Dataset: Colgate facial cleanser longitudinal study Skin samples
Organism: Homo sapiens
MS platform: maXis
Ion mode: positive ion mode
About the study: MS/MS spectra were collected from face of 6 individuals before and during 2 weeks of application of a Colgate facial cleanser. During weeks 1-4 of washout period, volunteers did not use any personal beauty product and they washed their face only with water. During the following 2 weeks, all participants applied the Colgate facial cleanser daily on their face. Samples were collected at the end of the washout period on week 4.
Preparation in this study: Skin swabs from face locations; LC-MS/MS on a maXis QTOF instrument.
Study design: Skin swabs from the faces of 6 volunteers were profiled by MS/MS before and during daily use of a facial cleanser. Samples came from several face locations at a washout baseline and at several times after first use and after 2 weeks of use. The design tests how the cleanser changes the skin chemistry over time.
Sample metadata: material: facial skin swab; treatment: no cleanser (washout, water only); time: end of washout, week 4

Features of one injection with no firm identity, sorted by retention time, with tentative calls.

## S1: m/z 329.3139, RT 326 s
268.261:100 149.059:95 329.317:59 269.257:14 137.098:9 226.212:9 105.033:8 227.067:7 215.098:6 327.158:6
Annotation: Ion C19H41N2O2+, likely [M+H]+ of C19H40N2O2; structure open. A better scan would help confirm this. Estimated probability 0.89.
Chance of each structure for C19H40N2O2 [M+H]+: N,N-dimethyl-3-(tetradecanoylamino)propan-1-amine oxide, CCCCCCCCCCCCCC(=O)NCCC[N+](C)(C)[O-] (0.42) | not listed (0.58)
Peaks: 268.261 C17H34NO+ (loss of C2H7NO) | 269.257 C16H33N2O+ (loss of C3H8O) | 329.317 C19H41N2O2+ precursor

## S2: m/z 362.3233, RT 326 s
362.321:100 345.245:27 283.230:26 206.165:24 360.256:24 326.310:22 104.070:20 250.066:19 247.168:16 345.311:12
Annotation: Ion formula probably C20H44NO4+. A better scan would help confirm this.

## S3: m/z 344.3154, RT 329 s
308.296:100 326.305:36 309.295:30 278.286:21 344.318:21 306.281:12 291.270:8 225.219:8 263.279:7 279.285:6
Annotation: Ion C20H42NO3+, likely [M+H]+ of C20H41NO3; structure open. A better scan would help confirm this. Estimated probability 0.74.
Peaks: 225.219 C15H29O+ | 308.296 C20H38NO+ (loss of 2 H2O) | 326.305 C20H40NO2+ (loss of H2O)

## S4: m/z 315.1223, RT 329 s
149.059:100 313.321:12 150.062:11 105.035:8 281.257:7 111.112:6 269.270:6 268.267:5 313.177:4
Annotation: [M+H]+ of C18H18O5, probably Diethylene glycol dibenzoate, O=C(OCCOCCOC(=O)c1ccccc1)c1ccccc1. A better scan would help confirm this. Estimated probability 0.87.
Chance of each structure for C18H18O5 [M+H]+: Diethylene glycol dibenzoate, O=C(OCCOCCOC(=O)c1ccccc1)c1ccccc1 (0.87) | not listed (0.13)
Peaks: 149.059 C9H9O2+

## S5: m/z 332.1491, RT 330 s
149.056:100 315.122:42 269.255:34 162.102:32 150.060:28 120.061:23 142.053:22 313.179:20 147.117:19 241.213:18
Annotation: Ion formula probably C18H22NO5+. Some main peaks are unassigned, so the spectrum may be mixed.

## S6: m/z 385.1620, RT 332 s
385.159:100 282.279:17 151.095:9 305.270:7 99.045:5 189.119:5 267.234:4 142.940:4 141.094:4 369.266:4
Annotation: Ion formula probably C20H26NaO6+.

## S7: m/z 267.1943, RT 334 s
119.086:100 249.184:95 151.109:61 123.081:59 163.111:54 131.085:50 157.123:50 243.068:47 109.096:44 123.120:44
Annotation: Ion C16H27O3+, likely [M+H]+ of C16H26O3; structure open.

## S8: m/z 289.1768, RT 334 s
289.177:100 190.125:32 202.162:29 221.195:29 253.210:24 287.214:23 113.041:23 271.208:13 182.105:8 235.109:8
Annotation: The ion is C16H26NaO3+. This ion alone may not settle the call. Some main peaks are unassigned, so the spectrum may be mixed.
